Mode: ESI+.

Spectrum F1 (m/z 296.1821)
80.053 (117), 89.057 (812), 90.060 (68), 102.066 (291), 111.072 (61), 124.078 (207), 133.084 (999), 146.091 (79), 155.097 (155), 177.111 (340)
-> Fragments with one fitting formula: 89.057 C4H9O2+. Ranked ion formulas (unconfirmed): C16H26NO4+ 0.15. Retention time: 2.9 min.

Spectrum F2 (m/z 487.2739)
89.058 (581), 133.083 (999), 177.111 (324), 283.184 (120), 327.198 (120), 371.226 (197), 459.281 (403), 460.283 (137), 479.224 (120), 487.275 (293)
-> Composition C21H43O12+; not identified further. This scan alone may not settle the call. Retention time: 3.0 min.

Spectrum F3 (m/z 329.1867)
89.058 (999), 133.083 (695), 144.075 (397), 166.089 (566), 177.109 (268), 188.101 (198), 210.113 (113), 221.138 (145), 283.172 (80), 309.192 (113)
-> Fragments with one fitting formula: 89.058 C4H9O2+. Retention time: 3.0 min.

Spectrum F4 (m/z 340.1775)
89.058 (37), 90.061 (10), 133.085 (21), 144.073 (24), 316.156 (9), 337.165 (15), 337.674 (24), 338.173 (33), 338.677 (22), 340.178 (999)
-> Fragments with one fitting formula: 89.058 C4H9O2+. Retention time: 3.0 min.

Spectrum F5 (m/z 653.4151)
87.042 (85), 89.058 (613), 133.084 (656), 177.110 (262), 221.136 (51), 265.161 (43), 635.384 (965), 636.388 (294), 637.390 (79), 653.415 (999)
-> Fragments with one fitting formula: 89.058 C4H9O2+, 87.042 C4H7O2+. Retention time: 3.0 min.

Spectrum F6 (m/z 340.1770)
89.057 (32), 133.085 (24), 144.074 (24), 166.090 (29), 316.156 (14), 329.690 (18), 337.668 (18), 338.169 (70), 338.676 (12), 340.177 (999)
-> Fragments with one fitting formula: 144.074 C5H10N3O2+, 89.057 C4H9O2+. Retention time: 3.0 min.

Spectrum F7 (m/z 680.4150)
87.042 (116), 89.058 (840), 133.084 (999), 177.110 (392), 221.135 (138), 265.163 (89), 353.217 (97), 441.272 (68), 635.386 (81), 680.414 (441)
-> Tentatively HO-PEG15-OH, OCCOCCOCCOCCOCCOCCOCCOCCOCCOCCOCCOCCOCCOCCOCCO (C30H62O16, [M+H]+). The selected precursor is its M+1 isotope peak. Confidence 0.60. Retention time: 3.1 min.

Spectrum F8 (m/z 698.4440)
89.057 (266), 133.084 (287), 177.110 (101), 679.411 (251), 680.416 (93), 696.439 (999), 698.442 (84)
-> Tentatively HO-PEG15-OH, OCCOCCOCCOCCOCCOCCOCCOCCOCCOCCOCCOCCOCCOCCOCCO (C30H62O16, [M+NH4]+). The selected precursor is its M+2 isotope peak. Confidence 0.70. Retention time: 3.1 min.

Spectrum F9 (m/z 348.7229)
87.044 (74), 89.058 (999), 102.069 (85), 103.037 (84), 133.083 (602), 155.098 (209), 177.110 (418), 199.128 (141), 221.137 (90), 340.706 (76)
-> Fragments with one fitting formula: 103.037 C4H7O3+, 89.058 C4H9O2+, 87.044 C4H7O2+. Retention time: 3.1 min.

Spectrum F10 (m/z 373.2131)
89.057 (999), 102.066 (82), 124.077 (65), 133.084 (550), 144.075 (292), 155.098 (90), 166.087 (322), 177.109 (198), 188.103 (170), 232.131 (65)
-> Reads as magnesium adduct ion (MgC11H33N4O8+). Confidence 0.58. Retention time: 3.1 min.

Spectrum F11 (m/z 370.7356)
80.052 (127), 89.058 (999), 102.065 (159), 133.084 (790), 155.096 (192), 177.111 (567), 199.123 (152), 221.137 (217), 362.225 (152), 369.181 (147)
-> Fragments with one fitting formula: 89.058 C4H9O2+. Retention time: 3.1 min.

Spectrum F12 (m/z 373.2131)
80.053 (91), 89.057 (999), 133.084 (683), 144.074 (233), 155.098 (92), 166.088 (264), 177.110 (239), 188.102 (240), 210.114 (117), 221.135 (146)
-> Reads as magnesium adduct ion (MgC11H33N4O8+). Confidence 0.58. Retention time: 3.1 min.

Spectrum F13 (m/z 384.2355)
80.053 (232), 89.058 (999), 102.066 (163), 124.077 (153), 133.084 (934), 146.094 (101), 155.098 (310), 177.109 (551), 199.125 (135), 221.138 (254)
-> Ion formula probably C20H34NO6+. Another ion of the same compound would help confirm this. Confidence 0.63. Retention time: 3.2 min.
Peaks:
m/z 89.058 C4H9O2+
m/z 177.109 C8H17O4+
m/z 221.138 C10H21O5+ (C10H13NO lost)

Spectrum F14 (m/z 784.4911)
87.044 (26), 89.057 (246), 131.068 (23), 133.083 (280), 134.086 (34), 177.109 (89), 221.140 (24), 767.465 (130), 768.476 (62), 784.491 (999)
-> [M+NH4]+ of C34H70O18, probably HO-PEG17-OH, OCCOCCOCCOCCOCCOCCOCCOCCOCCOCCOCCOCCOCCOCCOCCOCCOCCO. Class: Organooxygen compounds. Confidence 0.79. Retention time: 3.2 min.
Chance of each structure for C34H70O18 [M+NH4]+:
HO-PEG17-OH, OCCOCCOCCOCCOCCOCCOCCOCCOCCOCCOCCOCCOCCOCCOCCOCCOCCO, p=0.79
something else, p=0.21
Peaks:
m/z 87.044 C4H7O2+
m/z 89.057 C4H9O2+
m/z 131.068 C6H11O3+
m/z 767.465 C34H71O18+ (NH3 lost)
m/z 784.491 C34H74NO18+ (precursor)

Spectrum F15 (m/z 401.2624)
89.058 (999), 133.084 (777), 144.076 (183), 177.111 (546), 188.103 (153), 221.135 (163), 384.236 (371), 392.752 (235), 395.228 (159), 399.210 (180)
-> Ion formula probably C20H37N2O6+. This scan alone may not settle the call. Confidence 0.73. Retention time: 3.2 min.
Peaks:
m/z 89.058 C4H9O2+
m/z 177.111 C8H17O4+
m/z 221.135 C10H21O5+ (C10H16N2O lost)
m/z 384.236 C20H34NO6+ (NH3 lost)

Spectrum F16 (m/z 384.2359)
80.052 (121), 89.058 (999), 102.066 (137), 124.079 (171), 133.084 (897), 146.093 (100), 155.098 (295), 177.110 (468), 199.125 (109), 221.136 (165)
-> Ion formula probably C20H34NO6+. Another ion of the same compound would help confirm this. Confidence 0.66. Retention time: 3.2 min.
Peaks:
m/z 89.058 C4H9O2+
m/z 177.110 C8H17O4+
m/z 221.136 C10H21O5+ (C10H13NO lost)

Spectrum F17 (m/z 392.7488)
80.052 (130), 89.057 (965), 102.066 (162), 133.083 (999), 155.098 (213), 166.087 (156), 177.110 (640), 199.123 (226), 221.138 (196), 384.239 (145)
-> Fragments with one fitting formula: 89.057 C4H9O2+. Retention time: 3.2 min.

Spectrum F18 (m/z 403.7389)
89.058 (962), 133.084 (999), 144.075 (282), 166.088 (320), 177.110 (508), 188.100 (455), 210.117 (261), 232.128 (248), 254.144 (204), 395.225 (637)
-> Fragments with one fitting formula: 89.058 C4H9O2+. Retention time: 3.2 min.

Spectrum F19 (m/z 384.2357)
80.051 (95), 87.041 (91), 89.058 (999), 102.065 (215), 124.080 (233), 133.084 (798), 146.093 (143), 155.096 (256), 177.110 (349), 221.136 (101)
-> Ion formula probably C20H34NO6+. Another ion of the same compound would help confirm this. Confidence 0.71. Retention time: 3.2 min.
Peaks:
m/z 89.058 C4H9O2+
m/z 177.110 C8H17O4+
m/z 221.136 C10H21O5+ (C10H13NO lost)

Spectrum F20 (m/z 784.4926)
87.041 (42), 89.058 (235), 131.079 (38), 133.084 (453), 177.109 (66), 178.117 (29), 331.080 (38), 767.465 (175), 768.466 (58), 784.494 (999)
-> [M+NH4]+ of C34H70O18, probably HO-PEG17-OH, OCCOCCOCCOCCOCCOCCOCCOCCOCCOCCOCCOCCOCCOCCOCCOCCOCCO. Class: Organooxygen compounds. Confidence 0.76. Retention time: 3.2 min.
Chance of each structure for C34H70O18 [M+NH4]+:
HO-PEG17-OH, OCCOCCOCCOCCOCCOCCOCCOCCOCCOCCOCCOCCOCCOCCOCCOCCOCCO, p=0.76
something else, p=0.24
Peaks:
m/z 89.058 C4H9O2+
m/z 177.109 C8H17O4+
m/z 331.080 C17H15O7+
m/z 767.465 C34H71O18+ (NH3 lost)
m/z 784.494 C34H74NO18+ (precursor)

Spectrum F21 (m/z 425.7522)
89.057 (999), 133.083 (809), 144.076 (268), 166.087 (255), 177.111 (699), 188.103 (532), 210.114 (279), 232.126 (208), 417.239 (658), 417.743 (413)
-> Fragments with one fitting formula: 89.057 C4H9O2+. Retention time: 3.2 min.

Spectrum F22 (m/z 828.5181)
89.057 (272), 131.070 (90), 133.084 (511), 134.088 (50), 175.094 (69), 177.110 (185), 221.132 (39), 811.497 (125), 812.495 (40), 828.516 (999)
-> Tentatively OCCOCCOCCOCCOCCOCCOCCOCCOCCOCCOCCOCCOCCOCCOCCOCCOCCOCCO (C36H74O19, [M+NH4]+). This scan alone may not settle the call. Confidence 0.65. Retention time: 3.3 min.
Chance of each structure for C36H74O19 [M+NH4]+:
OCCOCCOCCOCCOCCOCCOCCOCCOCCOCCOCCOCCOCCOCCOCCOCCOCCOCCO, p=0.65
something else, p=0.35
Peaks:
m/z 131.070 C6H11O3+
m/z 175.094 C8H15O4+
m/z 177.110 C8H17O4+
m/z 221.132 C17H17+
m/z 828.516 C36H78NO19+ (precursor)

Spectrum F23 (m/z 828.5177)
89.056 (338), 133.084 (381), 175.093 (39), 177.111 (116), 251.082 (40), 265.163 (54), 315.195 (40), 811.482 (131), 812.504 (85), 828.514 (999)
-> [M+NH4]+ of C36H74O19, probably OCCOCCOCCOCCOCCOCCOCCOCCOCCOCCOCCOCCOCCOCCOCCOCCOCCOCCO. Confidence 0.73. Retention time: 3.3 min.
Chance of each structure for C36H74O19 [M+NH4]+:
OCCOCCOCCOCCOCCOCCOCCOCCOCCOCCOCCOCCOCCOCCOCCOCCOCCOCCO, p=0.73
something else, p=0.27
Peaks:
m/z 177.111 C8H17O4+
m/z 251.082 C20H11+
m/z 265.163 C12H25O6+
m/z 315.195 C20H27O3+
m/z 811.482 C36H75O19+ (NH3 lost)
m/z 828.514 C36H78NO19+ (precursor)

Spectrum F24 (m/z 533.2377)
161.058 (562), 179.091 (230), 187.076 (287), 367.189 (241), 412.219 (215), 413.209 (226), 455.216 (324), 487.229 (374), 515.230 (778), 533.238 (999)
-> Ion formula probably C28H37O10+. This scan alone may not settle the call. Confidence 0.79. Retention time: 3.3 min.
Chance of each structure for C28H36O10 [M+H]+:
Nomilinic acid, CC(=O)OC(CC(=O)O)C1(C)C(C(C)(C)O)CC(=O)C2(C)C1CCC1(C)C(c3ccoc3)OC(=O)C3OC312, p=0.23
something else, p=0.77
Peaks:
m/z 161.058 C10H9O2+
m/z 179.091 C7H15O5+
m/z 187.076 C12H11O2+
m/z 367.189 C23H27O4+ (C5H10O6 lost)
m/z 487.229 C27H35O8+ (CH2O2 lost)
m/z 515.230 C28H35O9+ (H2O lost)
m/z 533.238 C28H37O10+ (precursor)

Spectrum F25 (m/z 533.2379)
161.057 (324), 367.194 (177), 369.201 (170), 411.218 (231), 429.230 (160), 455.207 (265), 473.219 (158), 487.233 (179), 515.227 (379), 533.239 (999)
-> Ion formula probably C28H37O10+. Confidence 0.55. Retention time: 3.3 min.
Chance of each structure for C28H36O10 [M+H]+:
Nomilinic acid, CC(=O)OC(CC(=O)O)C1(C)C(C(C)(C)O)CC(=O)C2(C)C1CCC1(C)C(c3ccoc3)OC(=O)C3OC312, p=0.32
COC(=O)C(O)C1C(C)(C)C2(C)OC34CC2C(=O)C1(C)C3(O)CCC1(C)C(c2ccoc2)OC(=O)CC14O, p=0.04
something else, p=0.64
Peaks:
m/z 161.057 C10H9O2+
m/z 367.194 C16H31O9+ (C12H6O lost)
m/z 369.201 C23H29O4+ (C5H8O6 lost)
m/z 455.207 C26H31O7+ (C2H6O3 lost)
m/z 473.219 C26H33O8+ (C2H4O2 lost)
m/z 487.233 C27H35O8+ (CH2O2 lost)
m/z 515.227 C28H35O9+ (H2O lost)
m/z 533.239 C28H37O10+ (precursor)

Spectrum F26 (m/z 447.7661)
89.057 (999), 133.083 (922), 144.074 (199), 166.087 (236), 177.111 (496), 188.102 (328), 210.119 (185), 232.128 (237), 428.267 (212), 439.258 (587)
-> Fragments with one fitting formula: 144.074 C5H10N3O2+, 89.057 C4H9O2+. Retention time: 3.3 min.

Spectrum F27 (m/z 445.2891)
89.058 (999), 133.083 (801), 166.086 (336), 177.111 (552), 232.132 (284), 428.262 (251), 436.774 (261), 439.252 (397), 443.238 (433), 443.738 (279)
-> Ion formula probably C27H41O5+. This scan alone may not settle the call. Confidence 0.68. Retention time: 3.3 min.

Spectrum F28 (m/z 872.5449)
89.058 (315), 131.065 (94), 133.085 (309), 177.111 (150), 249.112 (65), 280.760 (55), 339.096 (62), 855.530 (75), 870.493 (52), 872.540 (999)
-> [M+NH4]+ of C38H78O20, probably OCCOCCOCCOCCOCCOCCOCCOCCOCCOCCOCCOCCOCCOCCOCCOCCOCCOCCOCCO. Confidence 0.73. Retention time: 3.3 min.
Chance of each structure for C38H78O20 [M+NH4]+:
OCCOCCOCCOCCOCCOCCOCCOCCOCCOCCOCCOCCOCCOCCOCCOCCOCCOCCOCCO, p=0.73
something else, p=0.27
Peaks:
m/z 89.058 C4H9O2+
m/z 177.111 C8H17O4+
m/z 249.112 C14H17O4+
m/z 872.540 C38H82NO20+ (precursor)

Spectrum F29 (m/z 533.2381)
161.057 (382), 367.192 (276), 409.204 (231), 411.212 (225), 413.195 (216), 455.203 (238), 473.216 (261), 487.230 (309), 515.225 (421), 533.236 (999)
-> Ion formula probably C28H37O10+. Confidence 0.80. Retention time: 3.3 min.
Chance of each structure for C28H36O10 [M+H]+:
Nomilinic acid, CC(=O)OC(CC(=O)O)C1(C)C(C(C)(C)O)CC(=O)C2(C)C1CCC1(C)C(c3ccoc3)OC(=O)C3OC312, p=0.32
COC(=O)C(O)C1C(C)(C)C2(C)OC34CC2C(=O)C1(C)C3(O)CCC1(C)C(c2ccoc2)OC(=O)CC14O, p=0.03
something else, p=0.65
Peaks:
m/z 161.057 C10H9O2+
m/z 411.212 C25H31O5+ (C3H6O5 lost)
m/z 413.195 C24H29O6+ (C4H8O4 lost)
m/z 455.203 C26H31O7+ (C2H6O3 lost)
m/z 473.216 C26H33O8+ (C2H4O2 lost)
m/z 487.230 C27H35O8+ (CH2O2 lost)
m/z 515.225 C28H35O9+ (H2O lost)
m/z 533.236 C28H37O10+ (precursor)

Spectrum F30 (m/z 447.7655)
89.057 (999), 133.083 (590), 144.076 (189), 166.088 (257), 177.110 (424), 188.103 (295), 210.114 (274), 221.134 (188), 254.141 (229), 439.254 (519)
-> Fragments with one fitting formula: 89.057 C4H9O2+. Retention time: 3.3 min.

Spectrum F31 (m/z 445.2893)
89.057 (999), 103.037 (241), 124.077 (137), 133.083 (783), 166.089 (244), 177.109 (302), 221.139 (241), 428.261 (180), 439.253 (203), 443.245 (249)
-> Ion formula probably C27H41O5+. This scan alone may not settle the call. Some main peaks are unassigned, so the spectrum may be mixed. Retention time: 3.3 min.

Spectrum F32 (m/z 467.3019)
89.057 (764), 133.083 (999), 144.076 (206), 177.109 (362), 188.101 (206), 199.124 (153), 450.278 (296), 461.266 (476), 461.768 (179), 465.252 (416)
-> Ion formula probably C26H43O7+. This scan alone may not settle the call. Some main peaks are unassigned, so the spectrum may be mixed. Retention time: 3.3 min.

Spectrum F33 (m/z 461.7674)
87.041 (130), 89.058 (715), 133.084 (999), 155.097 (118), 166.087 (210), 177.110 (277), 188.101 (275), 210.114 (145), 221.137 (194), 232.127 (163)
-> Fragments with one fitting formula: 89.058 C4H9O2+. Retention time: 3.3 min.

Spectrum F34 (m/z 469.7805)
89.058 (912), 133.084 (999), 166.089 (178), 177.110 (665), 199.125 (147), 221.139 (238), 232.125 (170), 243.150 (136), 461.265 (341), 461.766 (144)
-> Fragments with one fitting formula: 89.058 C4H9O2+. Retention time: 3.4 min.

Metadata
Species: Homo sapiens
Mass spectrometer: maXis impact HD
Preparation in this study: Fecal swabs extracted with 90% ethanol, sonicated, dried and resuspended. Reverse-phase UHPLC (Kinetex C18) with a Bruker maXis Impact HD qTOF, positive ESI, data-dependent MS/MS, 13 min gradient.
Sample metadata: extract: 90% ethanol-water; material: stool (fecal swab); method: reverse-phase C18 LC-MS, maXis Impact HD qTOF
Study: American Gut Phase 1 - Metabolomics
Keywords: human, stool, fecal, metabolome
Repository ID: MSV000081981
